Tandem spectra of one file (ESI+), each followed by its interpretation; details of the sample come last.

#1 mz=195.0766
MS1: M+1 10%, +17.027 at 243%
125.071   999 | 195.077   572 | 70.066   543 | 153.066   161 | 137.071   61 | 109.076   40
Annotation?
Tentatively O=C(O)CC1NC(=O)C2CCCN2C1=O or a related isomer (C9H12N2O4, [M+H-H2O]+). Confidence 0.59. RT 75 s. Energy setting: 57.
Candidates for C9H12N2O4 [M+H-H2O]+, with the chance of each: O=C(O)CC1NC(=O)C2CCCN2C1=O, p=0.59 | something else, p=0.41
Peak formulas, by exact mass: m/z 195.077 C9H11N2O3+ (precursor) | m/z 153.066 C7H9N2O2+ (loss of C2H2O) | m/z 137.071 C7H9N2O+ (loss of C2H2O2) | m/z 125.071 C6H9N2O+ (loss of C3H2O2) | m/z 109.076 C6H9N2+ (loss of C3H2O3) | m/z 70.066 C4H8N+

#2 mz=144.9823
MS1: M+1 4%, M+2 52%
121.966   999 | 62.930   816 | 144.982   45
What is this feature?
Likely inorganic or metal-containing ion. Confidence 0.80. RT 75 s. Energy setting: 57.

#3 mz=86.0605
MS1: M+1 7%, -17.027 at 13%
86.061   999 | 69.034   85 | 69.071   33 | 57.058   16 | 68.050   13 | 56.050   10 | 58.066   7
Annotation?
Mass differences fit NH3 to 69.034, H2O to 68.050, CH2O to 56.050. By mass alone: 69.034 C4H5O+, 68.050 C4H6N+, 58.066 C3H8N+, 56.050 C3H6N+. Formula: undetermined. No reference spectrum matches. RT 75 s. Energy setting: 57.

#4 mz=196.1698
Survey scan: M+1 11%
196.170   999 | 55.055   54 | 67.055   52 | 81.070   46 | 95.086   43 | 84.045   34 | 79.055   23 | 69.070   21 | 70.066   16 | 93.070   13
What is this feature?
C12H22NO+; most likely C12H21NO as [M+H]+. No structure assigned. Confidence 0.75. RT 75 s. Energy setting: 57.
Candidates for C12H21NO [M+H]+, with the chance of each: 5-[(E)-oct-1-enyl]pyrrolidin-2-one, CCCCCCC=CC1CCC(=O)N1, p=0.17 | something else, p=0.83
Peak formulas, by exact mass: m/z 196.170 C12H22NO+ (precursor) | m/z 95.086 C7H11+ | m/z 93.070 C7H9+ | m/z 84.045 C4H6NO+ | m/z 81.070 C6H9+ | m/z 79.055 C6H7+ | m/z 70.066 C4H8N+ | m/z 69.070 C5H9+ | m/z 67.055 C5H7+ | m/z 55.055 C4H7+

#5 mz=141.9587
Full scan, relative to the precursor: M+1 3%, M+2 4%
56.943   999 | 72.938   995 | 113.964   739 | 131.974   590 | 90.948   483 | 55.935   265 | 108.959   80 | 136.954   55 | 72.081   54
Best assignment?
Likely inorganic or metal-containing ion. Confidence 0.80. RT 76 s. Energy setting: 57.

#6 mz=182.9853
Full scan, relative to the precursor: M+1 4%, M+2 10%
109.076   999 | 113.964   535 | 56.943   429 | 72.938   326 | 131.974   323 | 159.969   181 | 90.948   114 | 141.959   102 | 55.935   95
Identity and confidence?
Likely inorganic or metal-containing ion. Confidence 0.80. RT 77 s. Energy setting: 57.

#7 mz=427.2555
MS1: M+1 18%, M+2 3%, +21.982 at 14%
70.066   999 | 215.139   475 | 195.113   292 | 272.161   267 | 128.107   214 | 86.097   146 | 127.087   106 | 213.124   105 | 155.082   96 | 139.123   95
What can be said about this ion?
C20H35N4O6+; most likely C20H34N4O6 as [M+H]+. No structure assigned. Likely class: Polypeptides. Confidence 0.89. RT 75 s. Energy setting: 57.
Candidates for C20H34N4O6 [M+H]+, with the chance of each: CC(=O)NC(CC(C)C)C(=O)NCC(=O)N1CCCC1C(=O)NC(C(=O)O)C(C)C (in silico), p=0.12 | something else, p=0.88
Peak formulas, by exact mass: m/z 272.161 C12H22N3O4+ | m/z 215.139 C10H19N2O3+ | m/z 213.124 C10H17N2O3+ | m/z 195.113 C10H15N2O2+ | m/z 155.082 C7H11N2O2+ | m/z 139.123 C8H15N2+ | m/z 128.107 C7H14NO+ | m/z 127.087 C6H11N2O+ | m/z 86.097 C5H12N+ | m/z 70.066 C4H8N+

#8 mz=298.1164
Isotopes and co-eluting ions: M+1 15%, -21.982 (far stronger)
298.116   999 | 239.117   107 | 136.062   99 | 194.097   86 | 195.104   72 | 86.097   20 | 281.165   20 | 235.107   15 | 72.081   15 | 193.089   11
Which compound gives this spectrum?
Composition C14H17N3NaO3+; not identified further. Another ion of the same compound would help confirm this. RT 75 s. Energy setting: 57.

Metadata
Acquired on: Thermo Q Exactive HF hybrid Orbitrap
This injection: run type: medium control; medium: Brain Heart Infusion; material: bacterial growth medium; dose: 20 µM; treatment: Disopyramidephosphate; sample source: bacterial growth media
Dataset: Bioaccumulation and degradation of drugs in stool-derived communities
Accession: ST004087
